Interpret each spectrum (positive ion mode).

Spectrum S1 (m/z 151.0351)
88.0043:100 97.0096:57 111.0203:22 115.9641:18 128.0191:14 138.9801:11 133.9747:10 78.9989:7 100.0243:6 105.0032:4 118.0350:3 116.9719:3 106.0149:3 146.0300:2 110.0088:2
Reads as magnesium adduct ion (MgC5H7N2O2+). A better scan would help confirm this. Confidence 0.80. Retention time: 6.4 min.

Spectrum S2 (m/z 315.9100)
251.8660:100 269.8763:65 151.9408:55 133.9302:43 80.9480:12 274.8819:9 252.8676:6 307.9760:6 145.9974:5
Likely inorganic or metal-containing ion. Confidence 0.80. Retention time: 6.4 min.

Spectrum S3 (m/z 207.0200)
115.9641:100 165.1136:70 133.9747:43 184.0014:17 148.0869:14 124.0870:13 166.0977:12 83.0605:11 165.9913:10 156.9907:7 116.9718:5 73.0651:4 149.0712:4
No formula scored well. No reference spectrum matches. Retention time: 6.4 min.

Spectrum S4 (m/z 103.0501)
60.0448:100[C2H6NO+ (HNCO lost)] 61.0400:32 59.0609:4[C2H7N2+ (CO2 lost)] 103.0502:3[precursor] 62.9295:3 74.0967:3 58.0657:2
[M+H]+ of C3H6N2O2, probably Acetylurea, CC(=O)NC(N)=O. Confidence 0.80. Retention time: 6.5 min.
Possible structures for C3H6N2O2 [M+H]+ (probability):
  Acetylurea, CC(=O)NC(N)=O 0.80
  none of these 0.20

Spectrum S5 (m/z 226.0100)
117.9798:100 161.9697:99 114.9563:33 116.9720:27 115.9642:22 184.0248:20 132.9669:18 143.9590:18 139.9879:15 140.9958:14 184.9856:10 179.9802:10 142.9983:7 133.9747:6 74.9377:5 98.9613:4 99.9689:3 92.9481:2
Likely inorganic or metal-containing ion. Confidence 0.80. Retention time: 6.5 min.

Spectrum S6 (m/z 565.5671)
282.2788:100[C18H36NO+] 310.3092:99[C20H40NO+] 281.2938:42[C18H37N2+] 309.3260:26[C20H41N2+] 299.3043:21[C18H39N2O+] 565.5683:11[precursor] 327.3368:10[C20H43N2O+] 283.2821:7 448.7114:7 84.8732:6 163.1894:6 194.9078:5 157.9504:5 126.9385:5 92.1232:5 70.9994:5
Likely N-[2-(hexadecanoylamino)ethyl]octadecanamide, CCCCCCCCCCCCCCCCCC(=O)NCCNC(=O)CCCCCCCCCCCCCCC or a close isomer (C36H72N2O2, [M+H]+). Likely class: Fatty Acyls. Confidence 0.73. Retention time: 6.5 min.
Possible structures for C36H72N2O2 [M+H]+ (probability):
  N-[2-(hexadecanoylamino)ethyl]octadecanamide, CCCCCCCCCCCCCCCCCC(=O)NCCNC(=O)CCCCCCCCCCCCCCC 0.73
  none of these 0.27

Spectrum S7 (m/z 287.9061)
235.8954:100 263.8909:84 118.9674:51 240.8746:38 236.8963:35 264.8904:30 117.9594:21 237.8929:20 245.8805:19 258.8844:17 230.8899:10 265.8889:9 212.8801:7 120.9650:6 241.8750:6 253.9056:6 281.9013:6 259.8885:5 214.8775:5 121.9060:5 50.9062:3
Likely inorganic or metal-containing ion. Confidence 0.80. Retention time: 6.5 min.

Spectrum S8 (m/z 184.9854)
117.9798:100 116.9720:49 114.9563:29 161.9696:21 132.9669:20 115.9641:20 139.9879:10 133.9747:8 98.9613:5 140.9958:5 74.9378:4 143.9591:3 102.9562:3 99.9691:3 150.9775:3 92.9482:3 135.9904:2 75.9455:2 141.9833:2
Likely inorganic or metal-containing ion. Confidence 0.80. Retention time: 6.5 min.

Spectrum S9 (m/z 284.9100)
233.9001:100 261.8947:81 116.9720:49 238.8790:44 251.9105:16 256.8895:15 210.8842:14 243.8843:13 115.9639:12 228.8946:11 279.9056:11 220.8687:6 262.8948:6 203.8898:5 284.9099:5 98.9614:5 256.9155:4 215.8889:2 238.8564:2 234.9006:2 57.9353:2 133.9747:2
Likely inorganic or metal-containing ion. Confidence 0.80. Retention time: 6.6 min.

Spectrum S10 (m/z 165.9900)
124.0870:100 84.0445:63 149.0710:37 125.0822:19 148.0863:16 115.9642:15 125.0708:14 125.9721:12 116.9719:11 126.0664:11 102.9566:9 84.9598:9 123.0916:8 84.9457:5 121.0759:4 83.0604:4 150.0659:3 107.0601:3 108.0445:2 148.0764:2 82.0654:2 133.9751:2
No formula scored well. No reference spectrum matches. Retention time: 6.6 min.

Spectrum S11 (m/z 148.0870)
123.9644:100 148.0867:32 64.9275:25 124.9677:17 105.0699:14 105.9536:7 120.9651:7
Composition C8H10N3+; not identified further. A better scan would help confirm this. Some main peaks are unassigned, so the spectrum may be mixed. Retention time: 6.6 min.

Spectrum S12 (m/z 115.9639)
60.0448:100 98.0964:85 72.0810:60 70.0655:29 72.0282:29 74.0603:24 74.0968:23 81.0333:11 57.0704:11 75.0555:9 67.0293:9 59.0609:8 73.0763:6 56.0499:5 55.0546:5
No formula scored well. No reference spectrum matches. Retention time: 6.6 min.

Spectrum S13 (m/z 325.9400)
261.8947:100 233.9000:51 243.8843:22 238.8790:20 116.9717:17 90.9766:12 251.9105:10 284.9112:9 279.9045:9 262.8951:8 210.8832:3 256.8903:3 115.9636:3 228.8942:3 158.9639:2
Likely inorganic or metal-containing ion. Confidence 0.80. Retention time: 6.6 min.

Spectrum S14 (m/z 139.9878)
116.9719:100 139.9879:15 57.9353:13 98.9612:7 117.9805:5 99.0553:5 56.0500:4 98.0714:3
Reads as nickel adduct ion (NiC4H6N2+). Confidence 0.60. Retention time: 6.7 min.

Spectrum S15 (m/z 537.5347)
282.2786:100[C18H36NO+] 281.2953:31[C18H37N2+] 299.3046:24[C18H39N2O+] 283.2832:14 537.5379:4[precursor] 282.3057:4 184.2306:2 65.0383:2 76.0958:2
[M+H]+ of C34H68N2O2; a weak lead is N-[2-(hexadecanoylamino)ethyl]hexadecanamide, CCCCCCCCCCCCCCCC(=O)NCCNC(=O)CCCCCCCCCCCCCCC or something close to it. Confidence 0.68. Retention time: 6.7 min.
Possible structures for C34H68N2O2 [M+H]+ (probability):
  N-[2-(hexadecanoylamino)ethyl]hexadecanamide, CCCCCCCCCCCCCCCC(=O)NCCNC(=O)CCCCCCCCCCCCCCC 0.68
  none of these 0.32

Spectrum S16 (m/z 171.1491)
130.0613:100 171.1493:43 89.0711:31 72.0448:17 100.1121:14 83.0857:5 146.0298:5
Ion C9H19N2O+, likely [M+H]+ of C9H18N2O; structure open. Retention time: 6.8 min.

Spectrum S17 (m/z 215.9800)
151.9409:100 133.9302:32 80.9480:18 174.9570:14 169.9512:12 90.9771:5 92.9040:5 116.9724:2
Likely inorganic or metal-containing ion. Confidence 0.80. Retention time: 6.8 min.

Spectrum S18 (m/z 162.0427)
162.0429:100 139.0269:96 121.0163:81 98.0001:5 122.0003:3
Reads as calcium adduct ion (CaC2H10N4O2+). Confidence 0.67. Retention time: 6.8 min.

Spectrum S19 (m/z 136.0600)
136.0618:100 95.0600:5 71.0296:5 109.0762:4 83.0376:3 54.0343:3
Tentative composition C4H10NO4+. A better scan would help confirm this. Retention time: 6.8 min.

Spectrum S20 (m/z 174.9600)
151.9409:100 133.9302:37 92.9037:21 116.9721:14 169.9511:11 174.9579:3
Likely inorganic or metal-containing ion. Confidence 0.80. Retention time: 6.8 min.

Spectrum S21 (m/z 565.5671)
310.3099:100[C20H40NO+] 282.2781:93[C18H36NO+] 281.2944:29[C18H37N2+] 327.3366:24[C20H43N2O+] 309.3269:22[C20H41N2+] 299.3034:20 283.2826:8 559.2117:7 543.3274:6 70.0438:5 57.9029:4 107.8620:4
Likely N-[2-(hexadecanoylamino)ethyl]octadecanamide, CCCCCCCCCCCCCCCCCC(=O)NCCNC(=O)CCCCCCCCCCCCCCC or a close isomer (C36H72N2O2, [M+H]+). Likely class: Fatty Acyls. Confidence 0.73. Retention time: 6.9 min.
Possible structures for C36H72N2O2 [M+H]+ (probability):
  N-[2-(hexadecanoylamino)ethyl]octadecanamide, CCCCCCCCCCCCCCCCCC(=O)NCCNC(=O)CCCCCCCCCCCCCCC 0.73
  none of these 0.27

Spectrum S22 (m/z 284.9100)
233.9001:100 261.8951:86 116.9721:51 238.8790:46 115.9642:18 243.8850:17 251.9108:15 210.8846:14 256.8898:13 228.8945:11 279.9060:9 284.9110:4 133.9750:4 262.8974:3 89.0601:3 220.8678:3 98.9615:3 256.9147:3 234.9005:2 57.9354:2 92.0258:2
Likely inorganic or metal-containing ion. Confidence 0.80. Retention time: 6.9 min.

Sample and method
Source given for the study: environmental samples
Instrument: Q Exactive
Preparation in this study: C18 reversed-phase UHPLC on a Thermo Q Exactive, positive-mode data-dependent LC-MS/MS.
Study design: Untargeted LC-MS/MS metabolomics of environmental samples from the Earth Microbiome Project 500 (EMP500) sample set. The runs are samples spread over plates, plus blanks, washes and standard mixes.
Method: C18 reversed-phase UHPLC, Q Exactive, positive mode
Title: EMP 500 Metabolomics
Accession: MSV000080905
